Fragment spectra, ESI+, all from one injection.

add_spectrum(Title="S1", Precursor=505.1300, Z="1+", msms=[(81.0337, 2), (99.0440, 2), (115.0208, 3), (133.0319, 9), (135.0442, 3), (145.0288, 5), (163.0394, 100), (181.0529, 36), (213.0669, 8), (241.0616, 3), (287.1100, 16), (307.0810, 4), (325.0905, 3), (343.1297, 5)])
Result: Formula candidates: C26H26NaO7S+, score 0.63. If right, neutral C26H26O7S, [M+Na]+. Assuming C26H26NaO7S+: assigned ions: 343.1297 C21H20NaO3+, 181.0529 C6H13O4S+, 163.0394 C9H7O3+, 133.0319 C5H9O2S+. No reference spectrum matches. tR 1.9 min.

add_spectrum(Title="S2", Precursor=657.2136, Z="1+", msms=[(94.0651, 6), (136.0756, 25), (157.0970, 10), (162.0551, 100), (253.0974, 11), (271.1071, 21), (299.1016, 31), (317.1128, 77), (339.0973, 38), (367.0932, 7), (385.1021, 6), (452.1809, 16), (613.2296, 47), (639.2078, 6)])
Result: By mass alone: 157.0970 C7H13N2O2+, 136.0756 C8H10NO+, 94.0651 C6H8N+. Formula: undetermined. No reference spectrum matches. tR 3.3 min.

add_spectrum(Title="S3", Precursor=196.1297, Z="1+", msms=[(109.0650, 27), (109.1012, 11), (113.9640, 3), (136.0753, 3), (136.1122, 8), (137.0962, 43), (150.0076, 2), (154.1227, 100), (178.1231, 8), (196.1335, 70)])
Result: Formula: undetermined. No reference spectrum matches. tR 2.4 min.

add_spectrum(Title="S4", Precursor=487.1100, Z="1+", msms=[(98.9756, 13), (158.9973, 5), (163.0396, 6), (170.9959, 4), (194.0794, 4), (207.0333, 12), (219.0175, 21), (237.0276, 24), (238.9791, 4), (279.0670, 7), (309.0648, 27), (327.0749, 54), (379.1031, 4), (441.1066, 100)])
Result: Likely metal adduct ion. Estimated probability 0.55. tR 1.9 min.

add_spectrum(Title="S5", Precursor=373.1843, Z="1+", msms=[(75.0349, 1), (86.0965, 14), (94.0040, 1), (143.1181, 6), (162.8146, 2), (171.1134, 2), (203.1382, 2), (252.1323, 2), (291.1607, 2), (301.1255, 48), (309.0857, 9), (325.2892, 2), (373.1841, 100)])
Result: By mass alone: 143.1181 C7H15N2O+, 86.0965 C5H12N+. Formula: undetermined. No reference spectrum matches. tR 1.9 min.

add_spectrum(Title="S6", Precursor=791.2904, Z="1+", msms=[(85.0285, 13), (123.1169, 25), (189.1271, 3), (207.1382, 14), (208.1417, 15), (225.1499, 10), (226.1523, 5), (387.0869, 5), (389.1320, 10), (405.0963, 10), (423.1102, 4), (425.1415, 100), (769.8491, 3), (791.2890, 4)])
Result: By mass alone: 123.1169 C9H15+, 85.0285 C4H5O2+. Formula: undetermined. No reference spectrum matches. tR 1.9 min.

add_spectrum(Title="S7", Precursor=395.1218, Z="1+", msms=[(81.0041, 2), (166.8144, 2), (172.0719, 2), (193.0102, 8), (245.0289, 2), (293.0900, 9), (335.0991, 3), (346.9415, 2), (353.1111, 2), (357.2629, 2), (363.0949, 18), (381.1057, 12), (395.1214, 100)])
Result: Mass differences fit CH4O to 363.0949, C2H2O to 353.1111. Formula candidates: C14H24N2O9P+, score 0.61; C19H18F3N2O4+, score 0.26; C19H20N2NaO6+, score 0.10. If right, neutral C14H23N2O9P, [M+H]+. Assuming C14H24N2O9P+: main product ions: 381.1057 C13H22N2O9P+, 363.0949 C13H20N2O8P+, 353.1111 C12H22N2O8P+, 335.0991 C12H20N2O7P+, 293.0900 C10H18N2O6P+. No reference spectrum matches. tR 3.8 min.

add_spectrum(Title="S8", Precursor=360.1827, Z="1+", msms=[(105.0336, 18, "C7H5O+"), (106.0370, 9), (149.0600, 100, "C9H9O2+"), (150.0633, 70)])
Result: Tentative composition C20H26NO5+. Estimated probability 0.53. tR 5.0 min.

add_spectrum(Title="S9", Precursor=1194.8203, Z="1+", msms=[(83.0492, 9, "C5H7O+"), (107.0492, 23, "C7H7O+ hydroxybenzyl"), (149.0599, 11, "C9H9O2+"), (163.1120, 47, "C11H15O+"), (203.1434, 5, "C14H19O+"), (205.1226, 12, "C13H17O2+"), (219.1747, 100, "C15H23O+ (piece *Cc1cc(C(C)(C)C)c(O)c(C(C)(C)C)c1)"), (415.1734, 10, "C23H27O7+"), (471.2375, 2), (563.2286, 43), (619.2909, 18), (675.3511, 17, "C40H51O9+"), (729.2923, 9, "C41H45O12+"), (731.4155, 14, "C44H59O9+")])
Result: Likely Antioxidant 1010, CC(C)(C)c1cc(CCC(=O)OCC(COC(=O)CCc2cc(C(C)(C)C)c(O)c(C(C)(C)C)c2)(COC(=O)CCc2cc(C(C)(C)C)c(O)c(C(C)(C)C)c2)COC(=O)CCc2cc(C(C)(C)C)c(O)c(C(C)(C)C)c2)cc(C(C)(C)C)c1O (C73H108O12, [M+NH4]+). Estimated probability 0.85. tR 6.6 min.
Chance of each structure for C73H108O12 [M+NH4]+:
- 0.85 Antioxidant 1010, CC(C)(C)c1cc(CCC(=O)OCC(COC(=O)CCc2cc(C(C)(C)C)c(O)c(C(C)(C)C)c2)(COC(=O)CCc2cc(C(C)(C)C)c(O)c(C(C)(C)C)c2)COC(=O)CCc2cc(C(C)(C)C)c(O)c(C(C)(C)C)c2)cc(C(C)(C)C)c1O
- 0.15 other

add_spectrum(Title="S10", Precursor=373.1765, Z="1+", msms=[(150.0914, 5, "C9H12NO+"), (172.0394, 30, "C10H6NO2+"), (204.0657, 100, "C11H10NO3+"), (341.1490, 10, "C19H21N2O4+ (loss of CH4O)")])
Result: Tentative composition C20H25N2O5+. Estimated probability 0.78. tR 4.0 min.

add_spectrum(Title="S11", Precursor=617.1478, Z="1+", msms=[(121.0653, 7, "C8H9O+"), (149.0599, 8, "C9H9O2+"), (150.0635, 7), (193.0856, 5, "C11H13O3+"), (194.0898, 7), (209.0810, 20, "C11H13O4+"), (210.0844, 20), (335.0517, 6, "C17H12NaO6+"), (437.0843, 31, "C21H18NaO9+"), (455.0952, 18, "C21H20NaO10+"), (497.1081, 7, "C25H21O11+"), (617.1489, 100, "C27H30NaO15+ precursor")])
Result: Ion formula C27H30NaO15+; adduct and structure open. This scan alone may not settle the call. Estimated probability 0.91. tR 2.4 min.
Chance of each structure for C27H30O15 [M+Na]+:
- 0.09 Meloside A, O=c1cc(-c2ccc(O)cc2)oc2cc(O)c(C3OC(CO)C(O)C(O)C3OC3OC(CO)C(O)C(O)C3O)c(O)c12
- 0.03 Saponarin, O=c1cc(-c2ccc(O)cc2)oc2cc(OC3OC(CO)C(O)C(O)C3O)c(C3OC(CO)C(O)C(O)C3O)c(O)c12
- 0.88 other

add_spectrum(Title="S12", Precursor=440.3585, Z="1+", msms=[(95.0857, 5, "C7H11+"), (97.1012, 6, "C7H13+"), (101.0962, 6, "C6H13O+"), (113.0001, 10), (115.1117, 25, "C7H15O+"), (117.0912, 23, "C6H13O2+"), (121.1014, 10, "C9H13+"), (156.9319, 6), (169.0263, 9), (173.1537, 44, "C10H21O2+"), (175.1337, 8, "C9H19O3+"), (311.2583, 100, "C19H35O3+"), (350.2925, 5), (362.8068, 5)])
Result: Ion C22H50NO7+, likely [M+NH4]+ of C22H46O7; structure open. This scan alone may not settle the call. Estimated probability 0.92. tR 5.0 min.
Chance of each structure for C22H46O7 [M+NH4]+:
- 0.38 CCCCOCC(C)OCC(C)OCC(C)OCC(C)OCC(C)OCC(C)O
- 0.16 CCCCOC(C)COC(C)COC(C)COC(C)COC(C)COC(C)CO
- 0.08 CC(C)COC(C)COC(C)COC(C)COC(C)COC(C)COC(C)CO
- 0.38 other

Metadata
Organism: Cucumis melo (melon)
MS platform: Q Exactive
Treatment: Pseudomonas chlororaphis 1606 alone
Material: leaves
Time: 5 days
Dataset: bacterized leaves
